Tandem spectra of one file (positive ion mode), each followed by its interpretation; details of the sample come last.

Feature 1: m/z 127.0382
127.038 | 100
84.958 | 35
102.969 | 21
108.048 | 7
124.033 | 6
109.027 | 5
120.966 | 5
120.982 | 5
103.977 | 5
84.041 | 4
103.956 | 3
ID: Likely inorganic or metal-containing ion. Retention time: 0.7 min.

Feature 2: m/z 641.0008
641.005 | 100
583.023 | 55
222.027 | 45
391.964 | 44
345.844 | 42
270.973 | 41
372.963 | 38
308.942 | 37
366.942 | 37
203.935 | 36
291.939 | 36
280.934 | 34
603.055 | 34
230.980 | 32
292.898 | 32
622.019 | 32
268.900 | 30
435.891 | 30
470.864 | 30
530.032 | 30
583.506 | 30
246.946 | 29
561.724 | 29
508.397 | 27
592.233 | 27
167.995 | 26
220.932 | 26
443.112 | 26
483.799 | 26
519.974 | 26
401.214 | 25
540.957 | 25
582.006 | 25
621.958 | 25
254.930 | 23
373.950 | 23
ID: Likely inorganic or metal-containing ion. Retention time: 0.8 min.

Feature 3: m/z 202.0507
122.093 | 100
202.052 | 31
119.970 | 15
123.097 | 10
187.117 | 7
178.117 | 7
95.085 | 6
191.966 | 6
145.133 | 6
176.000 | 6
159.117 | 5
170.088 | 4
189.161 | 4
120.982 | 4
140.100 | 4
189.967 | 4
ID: Precursor loses SO3 to 122.093. Likely Cyclamate, O=S(=O)(O)NC1CCCCC1 (C6H13NO3S, [M+Na]+). This scan alone may not settle the call. Retention time: 0.8 min.
Ranked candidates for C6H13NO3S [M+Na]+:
- Cyclamate, O=S(=O)(O)NC1CCCCC1, p=0.73
- something else, p=0.27

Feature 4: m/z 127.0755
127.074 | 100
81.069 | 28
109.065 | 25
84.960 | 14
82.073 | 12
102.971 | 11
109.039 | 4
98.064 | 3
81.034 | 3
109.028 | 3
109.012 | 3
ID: Precursor loses H2O to 109.065, CH2O2 to 81.069, C2H6O to 81.034. C7H11O2+; most likely C7H10O2 as [M+H]+. No structure assigned. This scan alone may not settle the call. Retention time: 0.9 min.
Ranked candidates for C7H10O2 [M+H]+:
- 1-Cyclohexene-1-carboxylic acid, O=C(O)C1=CCCCC1, p=0.44
- something else, p=0.56

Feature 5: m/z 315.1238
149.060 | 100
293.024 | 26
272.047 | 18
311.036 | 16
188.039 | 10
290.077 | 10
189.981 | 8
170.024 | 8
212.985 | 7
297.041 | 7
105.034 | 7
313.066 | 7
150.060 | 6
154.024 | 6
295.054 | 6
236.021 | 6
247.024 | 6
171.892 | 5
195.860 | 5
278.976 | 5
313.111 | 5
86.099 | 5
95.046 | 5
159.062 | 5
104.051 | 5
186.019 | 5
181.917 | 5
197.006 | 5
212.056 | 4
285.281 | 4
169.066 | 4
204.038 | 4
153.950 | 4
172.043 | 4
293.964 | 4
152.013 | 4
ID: [M+H]+ of C18H18O5; a weak lead is Diethylene glycol dibenzoate, O=C(OCCOCCOC(=O)c1ccccc1)c1ccccc1 or something close to it. This scan alone may not settle the call. Retention time: 0.9 min.
Ranked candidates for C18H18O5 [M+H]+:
- Diethylene glycol dibenzoate, O=C(OCCOCCOC(=O)c1ccccc1)c1ccccc1, p=0.35
- something else, p=0.65

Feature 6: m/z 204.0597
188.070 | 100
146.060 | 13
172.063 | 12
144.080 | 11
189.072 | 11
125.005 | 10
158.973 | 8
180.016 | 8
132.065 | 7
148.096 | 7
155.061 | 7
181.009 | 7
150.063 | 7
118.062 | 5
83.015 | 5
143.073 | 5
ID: By mass alone: 144.080 C10H10N+, 132.065 C5H10NO3+. Retention time: 1.1 min.

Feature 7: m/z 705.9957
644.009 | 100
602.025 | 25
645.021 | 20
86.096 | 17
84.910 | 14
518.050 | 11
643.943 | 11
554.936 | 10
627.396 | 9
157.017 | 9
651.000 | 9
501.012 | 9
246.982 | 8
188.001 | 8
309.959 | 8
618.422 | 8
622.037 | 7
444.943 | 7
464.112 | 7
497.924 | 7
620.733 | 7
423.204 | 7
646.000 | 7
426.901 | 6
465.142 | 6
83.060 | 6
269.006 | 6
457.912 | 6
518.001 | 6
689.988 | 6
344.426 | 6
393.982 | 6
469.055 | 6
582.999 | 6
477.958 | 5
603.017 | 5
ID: By mass alone: 86.096 C5H12N+, 83.060 C4H7N2+. Retention time: 1.3 min.

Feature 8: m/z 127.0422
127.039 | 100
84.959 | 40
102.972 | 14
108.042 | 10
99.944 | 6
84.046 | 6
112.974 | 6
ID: Likely inorganic or metal-containing ion. This scan alone may not settle the call. Retention time: 1.3 min.

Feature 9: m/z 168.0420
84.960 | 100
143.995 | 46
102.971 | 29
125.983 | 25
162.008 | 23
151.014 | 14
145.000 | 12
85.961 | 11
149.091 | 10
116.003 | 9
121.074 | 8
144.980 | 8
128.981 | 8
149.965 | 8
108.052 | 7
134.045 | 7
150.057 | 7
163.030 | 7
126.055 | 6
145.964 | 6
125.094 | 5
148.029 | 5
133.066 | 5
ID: Precursor loses NH3 to 151.014. Ion formula probably C9H7NNaO+. Another ion of the same compound would help confirm this. Some main peaks are unassigned, so the spectrum may be mixed. Retention time: 1.3 min.

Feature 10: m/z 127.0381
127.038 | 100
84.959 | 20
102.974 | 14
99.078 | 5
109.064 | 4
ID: Likely inorganic or metal-containing ion. This scan alone may not settle the call. Retention time: 1.4 min.

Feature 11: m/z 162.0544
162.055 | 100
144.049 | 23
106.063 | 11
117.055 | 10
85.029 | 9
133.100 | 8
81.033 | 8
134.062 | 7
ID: Composition C9H8NO2+; not identified further. This scan alone may not settle the call. Retention time: 1.6 min.

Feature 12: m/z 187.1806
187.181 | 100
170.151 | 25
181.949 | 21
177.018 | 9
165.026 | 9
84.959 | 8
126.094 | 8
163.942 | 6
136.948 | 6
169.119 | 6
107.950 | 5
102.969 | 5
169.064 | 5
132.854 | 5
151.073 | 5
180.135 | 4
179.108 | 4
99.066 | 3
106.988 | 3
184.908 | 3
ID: Composition C10H23N2O+; not identified further. This scan alone may not settle the call. Retention time: 1.8 min.

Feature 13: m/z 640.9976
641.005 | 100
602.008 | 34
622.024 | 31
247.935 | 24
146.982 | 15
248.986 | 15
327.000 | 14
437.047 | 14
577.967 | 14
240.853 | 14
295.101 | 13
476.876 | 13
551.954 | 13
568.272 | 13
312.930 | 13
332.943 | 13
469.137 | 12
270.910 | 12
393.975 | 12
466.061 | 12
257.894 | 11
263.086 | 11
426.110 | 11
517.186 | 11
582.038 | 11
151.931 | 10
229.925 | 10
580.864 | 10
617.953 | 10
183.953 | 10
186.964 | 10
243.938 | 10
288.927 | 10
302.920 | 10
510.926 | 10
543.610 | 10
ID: Likely inorganic or metal-containing ion. Retention time: 1.9 min.

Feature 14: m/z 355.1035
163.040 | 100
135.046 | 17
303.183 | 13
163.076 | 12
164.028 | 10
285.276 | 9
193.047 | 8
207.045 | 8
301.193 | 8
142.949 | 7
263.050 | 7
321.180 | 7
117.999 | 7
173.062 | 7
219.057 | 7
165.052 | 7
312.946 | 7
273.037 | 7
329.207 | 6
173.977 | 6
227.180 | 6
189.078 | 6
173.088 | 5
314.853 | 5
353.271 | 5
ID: Composition C16H19O9+; not identified further. This scan alone may not settle the call. Retention time: 1.9 min.

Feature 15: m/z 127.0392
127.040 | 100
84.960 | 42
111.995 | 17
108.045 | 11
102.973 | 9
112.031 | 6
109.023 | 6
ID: Composition C6H7O3+; not identified further. This scan alone may not settle the call. Retention time: 1.9 min.

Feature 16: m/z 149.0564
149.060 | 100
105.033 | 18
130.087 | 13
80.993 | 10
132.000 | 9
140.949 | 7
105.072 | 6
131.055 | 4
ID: Precursor loses C5H8 to 80.993. Retention time: 2.1 min.

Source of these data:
Sample origin: Homo sapiens
Instrument: impact
Time: day 24
Method: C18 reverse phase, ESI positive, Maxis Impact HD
Clinical group: healthy
Extract: ethanol-water (9:1)
Material: feces
Study: Malawi Legume Study
Repository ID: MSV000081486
